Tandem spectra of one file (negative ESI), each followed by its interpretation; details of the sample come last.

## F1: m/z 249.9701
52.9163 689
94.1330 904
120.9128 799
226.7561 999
Reads as inorganic or metal-containing ion. (p = 0.65) The spectrum may be mixed. RT 576 s. CE 30.

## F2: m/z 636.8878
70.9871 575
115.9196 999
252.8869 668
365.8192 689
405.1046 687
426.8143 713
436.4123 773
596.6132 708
Reads as inorganic or metal-containing ion. (p = 0.65). RT 577 s. CE 30.

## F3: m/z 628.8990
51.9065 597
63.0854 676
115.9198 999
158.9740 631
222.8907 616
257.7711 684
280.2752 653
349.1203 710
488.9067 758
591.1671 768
Reads as inorganic or metal-containing ion. (p = 0.65). RT 578 s. CE 30.

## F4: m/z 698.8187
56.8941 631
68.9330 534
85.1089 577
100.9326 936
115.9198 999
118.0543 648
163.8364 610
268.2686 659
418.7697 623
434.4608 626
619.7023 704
Reads as inorganic or metal-containing ion. (p = 0.65). RT 579 s. CE 30.

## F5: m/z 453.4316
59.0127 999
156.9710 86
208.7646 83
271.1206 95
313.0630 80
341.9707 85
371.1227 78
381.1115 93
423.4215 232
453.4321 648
Best ion formula, uncertain: C29H57O3-. RT 580 s. CE 30.

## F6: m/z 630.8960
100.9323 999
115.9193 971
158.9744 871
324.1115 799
Reads as inorganic or metal-containing ion. (p = 0.65). RT 583 s. CE 30.

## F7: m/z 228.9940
68.9945 114
96.0078 91
112.9845 999 C2F3O2-
132.9908 167 C2HF4O2- (C2H2F2O2 lost)
182.9879 715 C3HF6O2- (CH2O2 lost)
207.7911 93
Ion formula C4H3F6O4-; adduct and structure open. Likely class: Organooxygen compounds. This scan alone may not settle the call. (p = 0.96). RT 584 s. CE 30.

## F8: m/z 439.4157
59.0127 828
87.0440 177 C4H7O2-
365.4432 120
393.4091 160 C27H53O- (CH2O2 lost)
395.3895 734 C26H51O2- (C2H4O lost)
397.3084 129
409.4051 415 C27H53O2- (CH2O lost)
439.4152 999 C28H55O3- precursor
Ion formula C28H55O3-; adduct and structure open. (p = 0.99). RT 584 s. CE 30.

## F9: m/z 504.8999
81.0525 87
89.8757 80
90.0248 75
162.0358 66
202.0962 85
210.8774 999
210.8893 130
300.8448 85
Reads as inorganic or metal-containing ion. (p = 0.65). RT 585 s. CE 30.

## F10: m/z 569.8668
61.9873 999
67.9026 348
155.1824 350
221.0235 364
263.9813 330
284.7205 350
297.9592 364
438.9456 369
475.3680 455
Reads as inorganic or metal-containing ion. (p = 0.65). RT 585 s. CE 30.

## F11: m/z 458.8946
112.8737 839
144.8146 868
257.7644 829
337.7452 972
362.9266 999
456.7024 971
Reads as inorganic or metal-containing ion. (p = 0.65). RT 585 s. CE 30.

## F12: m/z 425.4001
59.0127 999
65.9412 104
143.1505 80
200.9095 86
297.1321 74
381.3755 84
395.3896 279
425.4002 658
Best ion formula, uncertain: C27H53O3-. This scan alone may not settle the call. RT 586 s. CE 30.

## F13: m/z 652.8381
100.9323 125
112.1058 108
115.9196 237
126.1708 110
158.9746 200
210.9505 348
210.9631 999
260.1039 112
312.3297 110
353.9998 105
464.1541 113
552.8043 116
Reads as inorganic or metal-containing ion. (p = 0.65). RT 586 s. CE 30.

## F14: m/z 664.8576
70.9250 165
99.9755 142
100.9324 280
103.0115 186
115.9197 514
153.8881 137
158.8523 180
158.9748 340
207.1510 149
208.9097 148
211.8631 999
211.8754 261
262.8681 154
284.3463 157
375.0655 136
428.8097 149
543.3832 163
Reads as inorganic or metal-containing ion. (p = 0.65). RT 586 s. CE 30.

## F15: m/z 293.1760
176.0441 135
195.7834 128
220.1465 365 C14H20O2-•
221.1544 999 C14H21O2- (C3H4O2 lost)
236.1048 947 C13H16O4-•
274.8804 154
293.1786 252 C17H25O4- precursor
Tentatively CC(C)(C)C1=CC(O)(CCC(=O)O)C=C(C(C)(C)C)C1=O or a related isomer (C17H26O4, [M-H]-). (p = 0.51). RT 587 s. CE 30.
Candidates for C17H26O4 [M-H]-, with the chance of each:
- 34% CC(C)(C)C1=CC(O)(CCC(=O)O)C=C(C(C)(C)C)C1=O
- 10% 2-(3,5-ditert-butyl-4-hydroxyphenoxy)propanoic acid, CC(Oc1cc(C(C)(C)C)c(O)c(C(C)(C)C)c1)C(=O)O
- 56% not listed

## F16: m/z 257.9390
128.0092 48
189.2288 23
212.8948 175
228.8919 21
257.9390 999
Reads as inorganic or metal-containing ion. (p = 0.65). RT 587 s. CE 30.

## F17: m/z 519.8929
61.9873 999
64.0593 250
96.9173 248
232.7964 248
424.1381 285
Reads as inorganic or metal-containing ion. (p = 0.65). RT 588 s. CE 30.

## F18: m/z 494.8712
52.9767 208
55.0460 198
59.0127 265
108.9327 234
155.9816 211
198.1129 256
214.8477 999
Reads as inorganic or metal-containing ion. (p = 0.65). RT 588 s. CE 30.

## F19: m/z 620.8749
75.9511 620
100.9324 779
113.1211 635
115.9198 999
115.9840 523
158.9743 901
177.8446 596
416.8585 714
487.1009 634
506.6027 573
Reads as inorganic or metal-containing ion. (p = 0.65). RT 588 s. CE 30.

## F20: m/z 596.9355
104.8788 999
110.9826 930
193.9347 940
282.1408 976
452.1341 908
Reads as inorganic or metal-containing ion. (p = 0.65). RT 589 s. CE 30.

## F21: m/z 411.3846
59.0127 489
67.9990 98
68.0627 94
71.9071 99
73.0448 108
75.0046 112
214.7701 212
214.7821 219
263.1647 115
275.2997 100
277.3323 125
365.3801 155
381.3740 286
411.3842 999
Best ion formula, uncertain: C26H51O3-. This scan alone may not settle the call. RT 589 s. CE 30.

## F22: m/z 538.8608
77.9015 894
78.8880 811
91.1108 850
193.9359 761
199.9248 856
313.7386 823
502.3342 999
Reads as inorganic or metal-containing ion. (p = 0.65). RT 589 s. CE 30.

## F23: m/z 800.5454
106.8803 80
134.9217 87
164.9793 93
253.2171 415 C16H29O2-
279.2332 999 C18H31O2-
408.4355 86
502.3684 90
617.1808 84
Probably PC 34:3, C42H78NO8P, as [M+HCOO]-. (p = 0.79). RT 590 s. CE 30.

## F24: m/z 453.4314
59.0128 999 C2H3O2-
68.8995 67
93.0150 76
112.0572 75
121.0557 81
255.2567 72
300.9075 68
321.9987 75
423.4213 174
453.4313 546 C29H57O3- precursor
Best ion formula, uncertain: C29H57O3-. (p = 0.59). RT 591 s. CE 30.

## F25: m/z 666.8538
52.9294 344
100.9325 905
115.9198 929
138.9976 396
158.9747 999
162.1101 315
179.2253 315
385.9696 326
Reads as inorganic or metal-containing ion. This scan alone may not settle the call. (p = 0.78). RT 591 s. CE 30.

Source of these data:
Mass spectrometer: Thermo Q Exactive HF-X Orbitrap
Study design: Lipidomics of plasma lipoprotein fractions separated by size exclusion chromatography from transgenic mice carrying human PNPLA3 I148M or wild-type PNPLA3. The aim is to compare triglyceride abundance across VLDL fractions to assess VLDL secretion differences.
Sample: run type: pooled QC; method: reversed phase C30, polarity switching; sec fraction: QC Pool; chromatography: Reversed phase; Thermo Accucore C30 (150 x 2.1 mm, 2.6 µm); sample source: Plasma VLDL Fraction
Title: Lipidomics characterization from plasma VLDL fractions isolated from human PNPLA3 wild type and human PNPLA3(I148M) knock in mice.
